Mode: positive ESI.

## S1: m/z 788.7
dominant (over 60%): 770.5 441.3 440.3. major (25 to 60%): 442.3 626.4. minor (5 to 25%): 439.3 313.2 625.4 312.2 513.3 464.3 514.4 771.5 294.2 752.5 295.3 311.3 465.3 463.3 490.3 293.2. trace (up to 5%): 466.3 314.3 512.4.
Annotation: Best ion formula, uncertain: C49H90NO6+. This scan alone may not settle the call. (p = 0.72). tR 1198 s.

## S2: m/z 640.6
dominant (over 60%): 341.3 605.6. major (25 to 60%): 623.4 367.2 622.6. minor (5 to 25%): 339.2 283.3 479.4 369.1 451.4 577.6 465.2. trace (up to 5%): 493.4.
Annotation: Peaks explained: 605.6 C39H73O4+, 341.3 C20H37O4+. Best ion formula, uncertain: C39H78NO5+. tR 1130 s.

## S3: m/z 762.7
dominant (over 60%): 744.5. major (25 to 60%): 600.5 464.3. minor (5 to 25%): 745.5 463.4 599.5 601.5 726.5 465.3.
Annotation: Best ion formula, uncertain: C47H88NO6+. This scan alone may not settle the call. tR 1184 s.

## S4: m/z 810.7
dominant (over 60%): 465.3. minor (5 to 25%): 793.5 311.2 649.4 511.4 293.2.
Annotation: Best ion formula, uncertain: C49H89NNaO6+. Another ion of the same compound would help confirm this. tR 1210 s.

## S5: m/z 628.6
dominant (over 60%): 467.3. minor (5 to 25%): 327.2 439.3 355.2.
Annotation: Best ion formula, uncertain: C37H74NO6+. This scan alone may not settle the call. tR 1090 s.

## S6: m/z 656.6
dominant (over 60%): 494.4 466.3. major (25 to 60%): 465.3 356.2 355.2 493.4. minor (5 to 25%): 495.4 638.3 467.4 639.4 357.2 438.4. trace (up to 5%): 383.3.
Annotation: Best ion formula, uncertain: C39H78NO6+. This scan alone may not settle the call. tR 1094 s.

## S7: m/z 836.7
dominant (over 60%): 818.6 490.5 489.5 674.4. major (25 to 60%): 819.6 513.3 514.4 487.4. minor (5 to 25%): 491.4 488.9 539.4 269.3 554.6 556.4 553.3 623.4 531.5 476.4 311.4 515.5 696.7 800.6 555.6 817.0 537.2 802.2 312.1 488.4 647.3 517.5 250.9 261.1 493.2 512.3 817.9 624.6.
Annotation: Best ion formula, uncertain: C53H90NO6+. This scan alone may not settle the call. tR 1157 s.

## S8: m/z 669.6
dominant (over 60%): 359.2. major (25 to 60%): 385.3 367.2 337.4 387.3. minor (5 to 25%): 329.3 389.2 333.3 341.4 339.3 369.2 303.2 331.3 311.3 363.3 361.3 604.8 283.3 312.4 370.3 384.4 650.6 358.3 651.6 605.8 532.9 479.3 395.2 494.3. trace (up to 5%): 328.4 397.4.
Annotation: Best ion formula, uncertain: C39H77N2O6+. Another ion of the same compound would help confirm this. tR 1089 s.

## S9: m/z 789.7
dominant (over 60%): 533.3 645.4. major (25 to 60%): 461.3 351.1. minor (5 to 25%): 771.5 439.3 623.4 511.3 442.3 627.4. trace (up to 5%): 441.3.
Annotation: Best ion formula, uncertain: C49H90NO6+. The selected precursor is its M+1 isotope peak. tR 1205 s.

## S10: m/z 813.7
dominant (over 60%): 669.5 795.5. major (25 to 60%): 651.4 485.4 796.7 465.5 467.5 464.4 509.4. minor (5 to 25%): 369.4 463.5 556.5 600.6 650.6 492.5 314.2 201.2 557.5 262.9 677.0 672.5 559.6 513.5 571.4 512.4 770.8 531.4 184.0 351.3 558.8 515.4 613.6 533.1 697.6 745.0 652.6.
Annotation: Best ion formula, uncertain: C51H90NO6+. The selected precursor is its M+1 isotope peak. tR 1181 s.

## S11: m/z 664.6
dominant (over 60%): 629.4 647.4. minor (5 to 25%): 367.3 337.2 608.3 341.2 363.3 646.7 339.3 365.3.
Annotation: Best ion formula, uncertain: C41H78NO5+. This scan alone may not settle the call. tR 1093 s.

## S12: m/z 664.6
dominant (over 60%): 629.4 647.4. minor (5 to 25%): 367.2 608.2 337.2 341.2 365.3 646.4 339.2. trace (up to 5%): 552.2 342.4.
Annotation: Best ion formula, uncertain: C41H78NO5+. This scan alone may not settle the call. tR 1082 s.

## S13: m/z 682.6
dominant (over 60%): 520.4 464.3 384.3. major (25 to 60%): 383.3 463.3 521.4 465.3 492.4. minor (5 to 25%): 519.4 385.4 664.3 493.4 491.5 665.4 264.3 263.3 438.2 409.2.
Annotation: Best ion formula, uncertain: C41H80NO6+. This scan alone may not settle the call. tR 1105 s.

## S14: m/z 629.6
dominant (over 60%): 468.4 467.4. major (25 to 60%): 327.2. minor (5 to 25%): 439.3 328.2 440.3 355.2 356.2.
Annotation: Best ion formula, uncertain: C37H74NO6+. The selected precursor is its M+1 isotope peak. tR 1101 s.

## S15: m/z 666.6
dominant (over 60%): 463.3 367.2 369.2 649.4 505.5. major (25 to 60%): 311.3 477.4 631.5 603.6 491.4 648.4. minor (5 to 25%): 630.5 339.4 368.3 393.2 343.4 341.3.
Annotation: Best ion formula, uncertain: C41H80NO5+. This scan alone may not settle the call. tR 1063 s.

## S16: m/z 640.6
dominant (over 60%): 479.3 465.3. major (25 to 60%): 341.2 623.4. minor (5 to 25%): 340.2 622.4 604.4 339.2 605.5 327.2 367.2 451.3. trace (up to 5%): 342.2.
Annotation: Best ion formula, uncertain: C39H78NO5+. This scan alone may not settle the call. tR 1060 s.

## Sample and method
Source: Mus musculus
Acquired on: LTQ-FT Thermo Scientific
Preparation in this study: Lipid droplets isolated from mouse liver, lipids extracted, diluted 1:50 for TG and 1:3 for phospholipids; reverse-phase C18 UHPLC (Hypersil GOLD) with positive ESI on LTQ-FT Ultra.
This injection: genotype: wild type; treatment: fed normal chow diet; material: hepatocyte lipid droplets; method: phospholipid positive mode LC-MS, FT-ICR
Study: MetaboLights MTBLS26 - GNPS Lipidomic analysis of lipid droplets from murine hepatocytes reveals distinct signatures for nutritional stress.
Tags: murine
